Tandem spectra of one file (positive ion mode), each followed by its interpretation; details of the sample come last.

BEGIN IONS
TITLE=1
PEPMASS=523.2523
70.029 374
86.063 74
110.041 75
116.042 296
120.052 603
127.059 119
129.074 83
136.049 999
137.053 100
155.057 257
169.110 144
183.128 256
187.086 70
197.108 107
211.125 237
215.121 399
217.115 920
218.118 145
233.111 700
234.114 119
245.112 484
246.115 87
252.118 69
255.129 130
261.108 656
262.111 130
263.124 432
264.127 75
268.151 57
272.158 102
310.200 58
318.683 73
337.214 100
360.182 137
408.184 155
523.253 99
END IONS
Low-mass fragments fit 70.029 C3H4NO+. Retention time: 3.0 min.

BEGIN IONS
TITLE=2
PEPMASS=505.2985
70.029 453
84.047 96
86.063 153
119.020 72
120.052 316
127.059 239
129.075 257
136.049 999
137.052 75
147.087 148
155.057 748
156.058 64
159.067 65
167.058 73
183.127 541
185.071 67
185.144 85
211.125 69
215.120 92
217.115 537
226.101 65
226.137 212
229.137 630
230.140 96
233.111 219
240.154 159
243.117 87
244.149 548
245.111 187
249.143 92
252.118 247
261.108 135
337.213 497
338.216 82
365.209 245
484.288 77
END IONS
Low-mass fragments fit 159.067 C8H7N4+, 70.029 C3H4NO+. Retention time: 3.0 min.

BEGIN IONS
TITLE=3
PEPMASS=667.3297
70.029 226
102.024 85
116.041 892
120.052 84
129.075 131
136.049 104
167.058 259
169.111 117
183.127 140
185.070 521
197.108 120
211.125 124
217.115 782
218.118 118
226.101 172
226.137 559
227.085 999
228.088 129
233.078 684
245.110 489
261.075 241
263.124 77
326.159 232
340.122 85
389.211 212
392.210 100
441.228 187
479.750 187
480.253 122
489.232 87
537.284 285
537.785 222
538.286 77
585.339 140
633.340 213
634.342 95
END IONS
Precursor loses H2S to 633.340. Low-mass fragments fit 70.029 C3H4NO+. Retention time: 3.1 min.

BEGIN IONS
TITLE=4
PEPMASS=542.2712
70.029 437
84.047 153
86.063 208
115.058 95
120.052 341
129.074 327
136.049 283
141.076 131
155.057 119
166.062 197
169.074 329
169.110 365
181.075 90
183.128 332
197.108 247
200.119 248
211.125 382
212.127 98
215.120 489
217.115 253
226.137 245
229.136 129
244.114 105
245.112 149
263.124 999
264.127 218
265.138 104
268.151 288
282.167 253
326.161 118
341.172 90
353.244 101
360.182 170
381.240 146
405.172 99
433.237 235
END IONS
Low-mass fragments fit 70.029 C3H4NO+. Retention time: 3.1 min.

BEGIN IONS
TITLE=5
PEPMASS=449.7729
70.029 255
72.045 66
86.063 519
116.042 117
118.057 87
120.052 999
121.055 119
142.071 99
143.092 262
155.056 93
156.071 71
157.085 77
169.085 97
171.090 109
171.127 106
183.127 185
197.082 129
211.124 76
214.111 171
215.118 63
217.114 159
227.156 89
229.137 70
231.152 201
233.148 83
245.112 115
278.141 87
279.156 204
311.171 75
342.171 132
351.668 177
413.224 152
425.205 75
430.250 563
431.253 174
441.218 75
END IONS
Low-mass fragments fit 72.045 C3H6NO+, 70.029 C3H4NO+. Retention time: 3.3 min.

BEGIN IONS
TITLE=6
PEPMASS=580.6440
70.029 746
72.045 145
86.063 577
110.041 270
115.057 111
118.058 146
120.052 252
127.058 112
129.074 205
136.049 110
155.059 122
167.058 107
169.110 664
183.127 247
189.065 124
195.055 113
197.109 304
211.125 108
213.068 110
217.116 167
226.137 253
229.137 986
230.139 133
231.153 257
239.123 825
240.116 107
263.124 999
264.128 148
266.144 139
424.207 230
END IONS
Low-mass fragments fit 72.045 C3H6NO+, 70.029 C3H4NO+. Retention time: 3.8 min.

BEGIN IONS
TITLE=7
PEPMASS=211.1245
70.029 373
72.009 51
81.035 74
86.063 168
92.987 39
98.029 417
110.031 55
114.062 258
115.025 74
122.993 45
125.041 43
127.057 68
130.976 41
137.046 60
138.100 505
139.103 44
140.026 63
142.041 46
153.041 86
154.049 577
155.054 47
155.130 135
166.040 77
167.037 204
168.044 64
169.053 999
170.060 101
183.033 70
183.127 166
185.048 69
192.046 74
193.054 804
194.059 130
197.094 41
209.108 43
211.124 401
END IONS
Unknown. Retention time: 4.0 min.

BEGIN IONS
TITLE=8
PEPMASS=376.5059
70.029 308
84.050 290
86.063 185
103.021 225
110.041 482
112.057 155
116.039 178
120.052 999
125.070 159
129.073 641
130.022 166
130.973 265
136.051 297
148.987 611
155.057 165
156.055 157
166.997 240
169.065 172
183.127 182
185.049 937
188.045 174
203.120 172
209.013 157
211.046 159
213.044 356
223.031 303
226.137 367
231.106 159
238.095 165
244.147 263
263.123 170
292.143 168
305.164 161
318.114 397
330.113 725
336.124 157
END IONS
Low-mass fragments fit 156.055 C9H6N3+, 70.029 C3H4NO+. Retention time: 4.1 min.

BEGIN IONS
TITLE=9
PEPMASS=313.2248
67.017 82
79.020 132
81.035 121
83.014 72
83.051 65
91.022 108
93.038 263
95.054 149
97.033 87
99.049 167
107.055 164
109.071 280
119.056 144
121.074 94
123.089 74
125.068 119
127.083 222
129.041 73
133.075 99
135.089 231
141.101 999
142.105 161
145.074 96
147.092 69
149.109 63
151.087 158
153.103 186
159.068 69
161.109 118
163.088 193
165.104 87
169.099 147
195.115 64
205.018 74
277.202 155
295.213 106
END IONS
Precursor loses H2O to 295.213, 2 H2O to 277.202. Low-mass fragments fit 151.087 C8H11N2O+, 147.092 C9H11N2+. Retention time: 4.1 min.

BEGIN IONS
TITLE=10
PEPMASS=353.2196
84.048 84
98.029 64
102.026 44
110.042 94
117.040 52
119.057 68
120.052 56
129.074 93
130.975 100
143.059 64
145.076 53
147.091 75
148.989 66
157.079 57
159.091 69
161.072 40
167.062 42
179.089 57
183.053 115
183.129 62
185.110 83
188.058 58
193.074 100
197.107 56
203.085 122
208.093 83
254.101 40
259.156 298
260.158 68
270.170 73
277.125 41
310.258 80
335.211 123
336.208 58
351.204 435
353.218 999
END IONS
Low-mass fragments fit 147.091 C9H11N2+, 145.076 C9H9N2+. Retention time: 4.1 min.

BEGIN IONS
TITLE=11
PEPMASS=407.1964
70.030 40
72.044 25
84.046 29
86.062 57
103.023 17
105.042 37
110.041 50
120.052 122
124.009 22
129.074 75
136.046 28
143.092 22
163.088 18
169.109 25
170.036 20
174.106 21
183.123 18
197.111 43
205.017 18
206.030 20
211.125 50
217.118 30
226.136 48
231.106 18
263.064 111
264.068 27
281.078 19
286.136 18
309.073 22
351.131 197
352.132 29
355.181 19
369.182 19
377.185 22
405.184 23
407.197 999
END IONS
Precursor loses CH2O to 377.185. Retention time: 4.1 min.

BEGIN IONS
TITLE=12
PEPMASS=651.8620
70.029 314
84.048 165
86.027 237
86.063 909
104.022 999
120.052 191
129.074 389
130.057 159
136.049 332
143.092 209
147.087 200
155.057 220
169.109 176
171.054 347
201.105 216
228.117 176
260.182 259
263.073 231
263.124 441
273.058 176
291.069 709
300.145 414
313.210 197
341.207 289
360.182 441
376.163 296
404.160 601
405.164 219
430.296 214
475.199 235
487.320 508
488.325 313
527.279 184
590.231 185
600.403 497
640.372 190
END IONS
Low-mass fragments fit 143.092 C5H11N4O+, 70.029 C3H4NO+. Retention time: 4.2 min.

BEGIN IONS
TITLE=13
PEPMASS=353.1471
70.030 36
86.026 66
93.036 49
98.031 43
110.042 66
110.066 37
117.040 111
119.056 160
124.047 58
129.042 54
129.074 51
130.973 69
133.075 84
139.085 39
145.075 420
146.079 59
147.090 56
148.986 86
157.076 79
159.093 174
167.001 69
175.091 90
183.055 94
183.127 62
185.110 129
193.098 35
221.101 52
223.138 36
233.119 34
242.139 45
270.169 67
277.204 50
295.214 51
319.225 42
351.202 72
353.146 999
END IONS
Best ion formula, uncertain: C18H22N2NaO4+. A better scan would help confirm this. Retention time: 4.2 min.

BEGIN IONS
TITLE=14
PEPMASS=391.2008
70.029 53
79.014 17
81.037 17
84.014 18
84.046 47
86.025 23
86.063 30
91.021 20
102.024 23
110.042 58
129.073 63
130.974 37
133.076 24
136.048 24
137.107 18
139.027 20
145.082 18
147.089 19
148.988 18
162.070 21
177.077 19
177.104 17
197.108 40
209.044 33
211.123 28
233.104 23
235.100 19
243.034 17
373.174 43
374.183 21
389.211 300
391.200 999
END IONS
Low-mass fragments fit 137.107 C8H13N2+, 133.076 C8H9N2+. Retention time: 4.3 min.

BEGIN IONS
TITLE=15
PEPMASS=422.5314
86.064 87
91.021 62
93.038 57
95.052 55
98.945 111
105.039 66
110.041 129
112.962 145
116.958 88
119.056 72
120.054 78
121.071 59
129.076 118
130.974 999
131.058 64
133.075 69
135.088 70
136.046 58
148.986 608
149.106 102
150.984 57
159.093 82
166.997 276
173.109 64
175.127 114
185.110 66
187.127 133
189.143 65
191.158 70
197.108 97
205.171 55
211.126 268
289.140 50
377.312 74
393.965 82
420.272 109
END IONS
Reads as inorganic or metal-containing ion. A better scan would help confirm this. Retention time: 4.4 min.

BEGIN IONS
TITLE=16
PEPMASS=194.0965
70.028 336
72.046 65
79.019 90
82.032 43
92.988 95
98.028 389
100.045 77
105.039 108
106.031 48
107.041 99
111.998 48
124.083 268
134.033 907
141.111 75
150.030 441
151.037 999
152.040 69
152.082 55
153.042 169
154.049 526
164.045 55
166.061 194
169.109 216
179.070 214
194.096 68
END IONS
Not annotated. Retention time: 4.4 min.

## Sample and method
Organism listed for the study: Skin microbe isolates
MS platform: impact HD
Medium: TSB
Material: culture extract of skin isolate
Setting: human skin isolate
Extract: SPE HLB, 100% MeOH elution
Data set: Human Skin Microbiome Isolates
Tags: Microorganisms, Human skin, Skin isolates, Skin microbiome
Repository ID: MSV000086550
